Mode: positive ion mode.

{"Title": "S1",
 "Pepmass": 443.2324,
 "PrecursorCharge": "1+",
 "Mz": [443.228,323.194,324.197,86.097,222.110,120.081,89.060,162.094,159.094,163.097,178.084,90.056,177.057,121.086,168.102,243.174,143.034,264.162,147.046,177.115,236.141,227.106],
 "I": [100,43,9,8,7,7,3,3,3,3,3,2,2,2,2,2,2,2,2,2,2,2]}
Low-mass fragments fit 120.081 C8H10N+, 89.060 C4H9O2+, 86.097 C5H12N+. Possible markers: 120.081 (phenylalanine immonium), 86.097 (leucine or isoleucine immonium). Retention 173 s.

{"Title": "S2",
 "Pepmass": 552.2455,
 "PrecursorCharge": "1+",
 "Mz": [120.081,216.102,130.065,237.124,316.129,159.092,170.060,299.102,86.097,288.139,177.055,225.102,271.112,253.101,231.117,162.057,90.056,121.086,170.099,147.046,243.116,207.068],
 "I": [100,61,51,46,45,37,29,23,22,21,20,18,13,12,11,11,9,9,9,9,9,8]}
Best ion formula, uncertain: C28H34N5O7+. Retention 177 s.
Peak formulas, by exact mass: 86.097 C5H12N+; 90.056 C3H8NO2+; 120.081 C8H10N+; 130.065 C9H8N+; 159.092 C10H11N2+; 170.060 C11H8NO+; 177.055 C10H9O3+; 216.102 C13H14NO2+; 225.102 C14H13N2O+; 231.117 C18H15+; 237.124 C12H17N2O3+; 243.116 C19H15+; 253.101 C20H13+; 271.112 C20H15O+; 288.139 C20H18NO+; 299.102 C16H15N2O4+; 316.129 C16H18N3O4+

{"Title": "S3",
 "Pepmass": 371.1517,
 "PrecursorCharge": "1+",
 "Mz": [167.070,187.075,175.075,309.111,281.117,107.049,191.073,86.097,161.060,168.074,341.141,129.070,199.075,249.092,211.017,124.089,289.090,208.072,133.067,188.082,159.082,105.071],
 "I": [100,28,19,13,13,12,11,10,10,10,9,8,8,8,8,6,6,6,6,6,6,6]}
Low-mass fragments fit 129.070 C10H9+, 107.049 C7H7O+, 86.097 C5H12N+. Retention 180 s.

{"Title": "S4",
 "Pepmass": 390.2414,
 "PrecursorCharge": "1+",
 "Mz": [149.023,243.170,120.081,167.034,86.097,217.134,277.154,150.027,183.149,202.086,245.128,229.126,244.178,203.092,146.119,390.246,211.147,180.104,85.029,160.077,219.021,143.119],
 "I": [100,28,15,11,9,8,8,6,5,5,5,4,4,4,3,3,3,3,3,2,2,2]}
Low-mass fragments fit 120.081 C8H10N+, 86.097 C5H12N+. Possible markers: 120.081 (phenylalanine immonium). Retention 182 s.

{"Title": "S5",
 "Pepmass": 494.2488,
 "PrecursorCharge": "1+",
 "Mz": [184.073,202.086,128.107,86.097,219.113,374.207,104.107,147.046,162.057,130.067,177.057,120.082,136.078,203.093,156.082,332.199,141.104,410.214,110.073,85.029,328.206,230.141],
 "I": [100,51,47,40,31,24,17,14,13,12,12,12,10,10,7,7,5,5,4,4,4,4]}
Low-mass fragments fit 156.082 C11H10N+, 104.107 C5H14NO+, 86.097 C5H12N+. Possible markers: 104.107 (choline). Retention 186 s.

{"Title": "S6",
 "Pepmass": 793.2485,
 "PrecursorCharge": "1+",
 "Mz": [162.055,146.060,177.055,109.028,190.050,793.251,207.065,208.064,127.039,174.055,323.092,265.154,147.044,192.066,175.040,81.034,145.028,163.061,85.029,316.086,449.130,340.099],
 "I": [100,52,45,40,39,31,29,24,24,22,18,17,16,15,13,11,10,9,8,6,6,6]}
Low-mass fragments fit 85.029 C4H5O2+. Retention 187 s.

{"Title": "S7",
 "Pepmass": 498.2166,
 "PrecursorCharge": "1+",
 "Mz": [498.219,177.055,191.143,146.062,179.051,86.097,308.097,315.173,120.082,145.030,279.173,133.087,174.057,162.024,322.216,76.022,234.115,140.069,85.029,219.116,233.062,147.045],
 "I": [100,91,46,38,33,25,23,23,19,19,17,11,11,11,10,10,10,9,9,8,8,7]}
Low-mass fragments fit 133.087 C6H13O3+, 85.029 C4H5O2+. Retention 202 s.

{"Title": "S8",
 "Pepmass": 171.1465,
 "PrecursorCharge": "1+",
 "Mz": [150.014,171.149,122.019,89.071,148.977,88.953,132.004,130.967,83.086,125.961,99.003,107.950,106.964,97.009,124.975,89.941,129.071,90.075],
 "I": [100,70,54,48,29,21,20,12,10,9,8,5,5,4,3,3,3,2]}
No annotation. Retention 204 s.

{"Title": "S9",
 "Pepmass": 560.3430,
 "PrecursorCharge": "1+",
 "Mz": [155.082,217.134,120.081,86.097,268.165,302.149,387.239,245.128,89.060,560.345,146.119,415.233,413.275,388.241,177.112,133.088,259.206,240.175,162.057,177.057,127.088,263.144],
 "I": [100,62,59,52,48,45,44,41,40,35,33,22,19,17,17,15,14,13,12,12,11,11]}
Best ion formula, uncertain: C29H46N5O6+. Retention 206 s.
Peak formulas, by exact mass: 86.097 C5H12N+; 120.081 C8H10N+; 155.082 C7H11N2O2+; 177.057 C13H7N+•; 217.134 C13H17N2O+; 240.175 C17H22N+; 245.128 C14H17N2O2+; 259.206 C18H27O+; 263.144 C19H19O+; 268.165 C13H22N3O3+; 302.149 C16H20N3O3+; 387.239 C21H31N4O3+; 413.275 C20H37N4O5+; 415.233 C22H31N4O4+; 560.345 C29H46N5O6+ precursor

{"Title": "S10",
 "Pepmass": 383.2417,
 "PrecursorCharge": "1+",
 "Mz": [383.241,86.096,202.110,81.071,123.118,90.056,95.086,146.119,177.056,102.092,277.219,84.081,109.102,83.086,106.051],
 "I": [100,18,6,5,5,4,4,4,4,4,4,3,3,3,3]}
Low-mass fragments fit 109.102 C8H13+, 106.051 C3H8NO3+, 102.092 C5H12NO+, 95.086 C7H11+, 90.056 C3H8NO2+, 86.096 C5H12N+, 84.081 C5H10N+, 83.086 C6H11+, 81.071 C6H9+. Possible markers: 86.096 (leucine or isoleucine immonium), 84.081 (lysine or pipecolate immonium). Retention 209 s.

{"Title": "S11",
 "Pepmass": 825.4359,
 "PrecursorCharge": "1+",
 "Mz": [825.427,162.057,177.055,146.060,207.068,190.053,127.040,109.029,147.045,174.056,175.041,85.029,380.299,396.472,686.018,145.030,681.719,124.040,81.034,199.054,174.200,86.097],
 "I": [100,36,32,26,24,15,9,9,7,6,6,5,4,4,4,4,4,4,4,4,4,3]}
Low-mass fragments fit 127.040 C6H7O3+, 124.040 C6H6NO2+, 109.029 C6H5O2+, 86.097 C5H12N+, 85.029 C4H5O2+, 81.034 C5H5O+. Retention 219 s.

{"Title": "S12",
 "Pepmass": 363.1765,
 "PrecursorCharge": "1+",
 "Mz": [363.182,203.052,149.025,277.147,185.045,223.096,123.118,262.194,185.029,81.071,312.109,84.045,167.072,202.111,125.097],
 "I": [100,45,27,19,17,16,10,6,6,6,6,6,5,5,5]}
Low-mass fragments fit 125.097 C8H13O+, 84.045 C4H6NO+, 81.071 C6H9+. Retention 229 s.

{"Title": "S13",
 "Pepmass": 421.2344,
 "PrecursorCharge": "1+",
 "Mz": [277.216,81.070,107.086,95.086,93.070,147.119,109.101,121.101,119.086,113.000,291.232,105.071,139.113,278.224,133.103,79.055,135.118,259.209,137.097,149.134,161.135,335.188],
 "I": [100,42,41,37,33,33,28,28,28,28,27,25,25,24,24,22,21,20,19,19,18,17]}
Low-mass fragments fit 121.101 C9H13+, 119.086 C9H11+, 109.101 C8H13+, 107.086 C8H11+, 95.086 C7H11+, 93.070 C7H9+, 81.070 C6H9+, 79.055 C6H7+. Retention 232 s.

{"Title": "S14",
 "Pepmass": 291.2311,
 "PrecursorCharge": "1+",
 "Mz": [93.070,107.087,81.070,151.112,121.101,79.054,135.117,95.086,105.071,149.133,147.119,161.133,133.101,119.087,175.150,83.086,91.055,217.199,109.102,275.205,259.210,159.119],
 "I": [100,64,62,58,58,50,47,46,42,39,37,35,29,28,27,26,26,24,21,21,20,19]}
Low-mass fragments fit 161.133 C12H17+, 149.133 C11H17+, 135.117 C10H15+, 133.101 C10H13+, 121.101 C9H13+, 95.086 C7H11+, 93.070 C7H9+, 91.055 C7H7+, 83.086 C6H11+, 81.070 C6H9+, 79.054 C6H7+. Possible markers: 91.055 (benzyl or tropylium). Retention 234 s.

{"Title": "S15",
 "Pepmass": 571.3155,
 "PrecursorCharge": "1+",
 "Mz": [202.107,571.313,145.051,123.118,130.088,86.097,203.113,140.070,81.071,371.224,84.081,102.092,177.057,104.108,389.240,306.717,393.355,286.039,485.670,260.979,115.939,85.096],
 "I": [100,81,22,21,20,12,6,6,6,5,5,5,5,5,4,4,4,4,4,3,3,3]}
Low-mass fragments fit 86.097 C5H12N+, 84.081 C5H10N+, 81.071 C6H9+. Retention 240 s.

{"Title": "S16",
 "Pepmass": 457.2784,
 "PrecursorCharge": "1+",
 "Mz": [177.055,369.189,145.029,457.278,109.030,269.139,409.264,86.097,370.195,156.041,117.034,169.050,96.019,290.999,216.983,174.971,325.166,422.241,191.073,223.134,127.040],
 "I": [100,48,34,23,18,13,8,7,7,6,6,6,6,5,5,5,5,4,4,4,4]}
Low-mass fragments fit 96.019 C3H2N3O+, 86.097 C5H12N+. Retention 250 s.

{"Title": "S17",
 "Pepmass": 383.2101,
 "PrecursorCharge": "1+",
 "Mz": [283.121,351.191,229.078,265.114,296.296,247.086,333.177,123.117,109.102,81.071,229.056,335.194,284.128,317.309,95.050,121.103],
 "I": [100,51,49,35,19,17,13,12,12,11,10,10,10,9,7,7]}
Low-mass fragments fit 123.117 C9H15+, 95.050 C6H7O+, 81.071 C6H9+. Retention 257 s.

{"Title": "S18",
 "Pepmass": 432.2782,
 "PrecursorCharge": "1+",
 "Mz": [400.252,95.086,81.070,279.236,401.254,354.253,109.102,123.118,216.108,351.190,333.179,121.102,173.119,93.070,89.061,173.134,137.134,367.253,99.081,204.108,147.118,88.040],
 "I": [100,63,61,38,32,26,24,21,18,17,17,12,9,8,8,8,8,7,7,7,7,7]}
Losses from the precursor: CH4O to 400.252. Low-mass fragments fit 173.134 C13H17+, 147.118 C11H15+, 121.102 C9H13+, 99.081 C6H11O+, 95.086 C7H11+, 93.070 C7H9+, 89.061 C4H9O2+, 88.040 C3H6NO2+, 81.070 C6H9+. Retention 260 s.

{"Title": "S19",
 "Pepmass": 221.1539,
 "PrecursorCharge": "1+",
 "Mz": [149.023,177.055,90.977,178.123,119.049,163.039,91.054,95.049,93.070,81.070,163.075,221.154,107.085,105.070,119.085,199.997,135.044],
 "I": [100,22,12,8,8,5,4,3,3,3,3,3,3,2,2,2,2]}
Best ion formula, uncertain: C14H21O2+. Much of the strong signal is not assigned to this ion. Retention 261 s.

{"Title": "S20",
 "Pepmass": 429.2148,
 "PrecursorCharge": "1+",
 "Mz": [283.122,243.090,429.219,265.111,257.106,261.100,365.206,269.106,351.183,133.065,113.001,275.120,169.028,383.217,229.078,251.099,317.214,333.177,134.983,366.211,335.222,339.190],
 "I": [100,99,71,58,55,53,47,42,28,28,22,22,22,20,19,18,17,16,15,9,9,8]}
No annotation. Retention 267 s.

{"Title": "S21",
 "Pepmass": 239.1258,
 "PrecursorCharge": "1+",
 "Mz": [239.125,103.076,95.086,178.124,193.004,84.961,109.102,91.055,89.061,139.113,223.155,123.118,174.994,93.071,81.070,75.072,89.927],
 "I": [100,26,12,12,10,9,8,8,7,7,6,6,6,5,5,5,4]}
Ion formula C11H20NaO4+; adduct and structure open. Another ion of the same compound would help confirm this. Retention 272 s.

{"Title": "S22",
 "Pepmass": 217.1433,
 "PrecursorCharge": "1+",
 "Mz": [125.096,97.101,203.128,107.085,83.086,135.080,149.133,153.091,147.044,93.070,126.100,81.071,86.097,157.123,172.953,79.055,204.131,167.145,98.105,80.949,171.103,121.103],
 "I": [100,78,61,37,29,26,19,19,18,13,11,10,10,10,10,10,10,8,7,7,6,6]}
Losses from the precursor: C2H4O2 to 157.123. Low-mass fragments fit 157.123 C9H17O2+, 149.133 C11H17+, 97.101 C7H13+, 86.097 C5H12N+, 83.086 C6H11+, 81.071 C6H9+. Retention 273 s.

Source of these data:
Source: Zea mays with Bacillus subtilis
Mass spectrometer: Q-Exactive
Preparation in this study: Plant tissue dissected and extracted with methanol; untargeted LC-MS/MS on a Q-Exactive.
Extract: methanol
Material: corn plant tissue
Treatment: Bacillus subtilis inoculation
Dataset: Corn-Bacillus Interaction V
MassIVE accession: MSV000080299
